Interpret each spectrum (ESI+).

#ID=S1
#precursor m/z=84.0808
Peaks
56.0498 / 100 C3H6N+; 69.2743 / 54
END
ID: Composition C5H10N+; not identified further. This scan alone may not settle the call. The spectrum may be mixed. Eluted at 325 s. Collision energy 53.
Candidates for C5H9N [M+H]+, with the chance of each: Pentanenitrile, CCCCC#N (0.13); 2-Methylbutyronitrile, CCC(C)C#N (0.04); not listed (0.83)

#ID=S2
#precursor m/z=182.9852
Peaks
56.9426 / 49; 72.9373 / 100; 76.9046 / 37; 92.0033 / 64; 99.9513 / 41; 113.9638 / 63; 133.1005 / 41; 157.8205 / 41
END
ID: Likely inorganic or metal-containing ion. Eluted at 326 s. Collision energy 53.

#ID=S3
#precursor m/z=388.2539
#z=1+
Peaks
89.0597 / 61 C4H9O2+; 92.0031 / 11; 99.9610 / 8; 107.0074 / 9; 234.1256 / 11; 350.2914 / 11; 371.2279 / 100 C16H35O9+; 388.2549 / 43 precursor
END
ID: [M+NH4]+ of C16H34O9; probably Octaethylene glycol, OCCOCCOCCOCCOCCOCCOCCOCCO or a near isomer. Eluted at 326 s. Collision energy 53.
Candidates for C16H34O9 [M+NH4]+, with the chance of each: Octaethylene glycol, OCCOCCOCCOCCOCCOCCOCCOCCO (0.36); not listed (0.64)

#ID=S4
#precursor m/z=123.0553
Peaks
71.0564 / 5; 78.0339 / 10 C5H4N+; 92.0034 / 19; 95.0605 / 22 C5H7N2+; 123.0555 / 100 precursor
END
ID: Likely formula C6H6N2O ([M+H]+, ion C6H7N2O+). Eluted at 326 s. Collision energy 53.

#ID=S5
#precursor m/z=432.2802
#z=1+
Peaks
89.0598 / 43 C4H9O2+; 133.0865 / 16 C6H13O3+; 185.1857 / 13; 248.8466 / 13; 287.6837 / 12; 407.8554 / 11; 415.2535 / 100 C18H39O10+; 432.2809 / 78 precursor
END
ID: [M+NH4]+ of C18H38O10; probably Nonaethylene glycol, OCCOCCOCCOCCOCCOCCOCCOCCOCCO or a near isomer. Eluted at 326 s. Collision energy 53.
Candidates for C18H38O10 [M+NH4]+, with the chance of each: Nonaethylene glycol, OCCOCCOCCOCCOCCOCCOCCOCCOCCO (0.41); not listed (0.59)

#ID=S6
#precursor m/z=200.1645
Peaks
58.0655 / 38 C3H8N+; 59.9570 / 16; 84.0810 / 53 C5H10N+; 92.0014 / 32; 124.1120 / 29 C8H14N+; 142.1230 / 100 C8H16NO+; 158.8183 / 19; 182.1552 / 26 C11H20NO+;
200.1643 / 100 precursor
END
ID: Tentative composition C11H22NO2+. Eluted at 326 s. Collision energy 53.
Candidates for C11H21NO2 [M+H]+, with the chance of each: 1-[5-(2-hydroxypropyl)-1-methylpyrrolidin-2-yl]propan-2-one, CC(=O)CC1CCC(CC(C)O)N1C (0.14); not listed (0.86)

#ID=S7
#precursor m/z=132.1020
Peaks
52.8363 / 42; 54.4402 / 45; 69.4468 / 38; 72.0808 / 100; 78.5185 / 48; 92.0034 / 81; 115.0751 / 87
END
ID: Composition C6H14NO2+; not identified further. Much of the strong signal is not assigned to this ion. Eluted at 329 s. Collision energy 53.

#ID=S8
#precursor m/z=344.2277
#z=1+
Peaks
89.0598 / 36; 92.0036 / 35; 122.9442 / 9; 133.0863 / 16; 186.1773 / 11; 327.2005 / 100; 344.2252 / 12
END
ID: Composition C14H34NO8+; not identified further. Eluted at 329 s. Collision energy 53.

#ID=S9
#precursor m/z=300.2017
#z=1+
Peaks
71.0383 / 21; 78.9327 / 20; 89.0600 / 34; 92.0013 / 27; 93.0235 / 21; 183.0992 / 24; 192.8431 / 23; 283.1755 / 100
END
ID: Composition C12H30NO7+; not identified further. This scan alone may not settle the call. Much of the strong signal is not assigned to this ion. Eluted at 329 s. Collision energy 53.

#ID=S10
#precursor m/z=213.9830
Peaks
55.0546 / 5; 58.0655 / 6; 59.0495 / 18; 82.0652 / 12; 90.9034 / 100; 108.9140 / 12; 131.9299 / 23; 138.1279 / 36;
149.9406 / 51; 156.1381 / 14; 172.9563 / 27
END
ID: Likely inorganic or metal-containing ion. The spectrum may be mixed. Eluted at 332 s. Collision energy 53.

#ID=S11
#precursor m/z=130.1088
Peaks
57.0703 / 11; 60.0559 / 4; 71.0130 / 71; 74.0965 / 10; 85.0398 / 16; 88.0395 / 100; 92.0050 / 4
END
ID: Likely formula C4H11N5 ([M+H]+, ion C4H12N5+). Much of the strong signal is not assigned to this ion. The spectrum may be mixed. Eluted at 333 s. Collision energy 53.

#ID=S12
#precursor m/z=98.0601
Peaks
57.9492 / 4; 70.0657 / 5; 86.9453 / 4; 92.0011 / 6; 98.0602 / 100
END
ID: Composition C5H8NO+; not identified further. This scan alone may not settle the call. Eluted at 335 s. Collision energy 53.

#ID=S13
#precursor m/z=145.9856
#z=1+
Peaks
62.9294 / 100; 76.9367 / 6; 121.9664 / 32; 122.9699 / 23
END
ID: Likely inorganic or metal-containing ion. Eluted at 336 s. Collision energy 53.

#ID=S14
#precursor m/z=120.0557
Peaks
52.0186 / 100 C3H2N+; 65.7456 / 15; 65.8002 / 17; 74.0998 / 19; 78.7507 / 20; 79.0294 / 63 C4H3N2+; 107.6008 / 19
END
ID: Composition C6H6N3+; not identified further. Eluted at 336 s. Collision energy 53.

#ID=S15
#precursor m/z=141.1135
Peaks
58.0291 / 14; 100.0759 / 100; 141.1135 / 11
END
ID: Tentative composition C6H13N4+. Eluted at 339 s. Collision energy 53.

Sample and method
Mass spectrometer: Thermo Q Exactive Orbitrap
Run type: blank
Title: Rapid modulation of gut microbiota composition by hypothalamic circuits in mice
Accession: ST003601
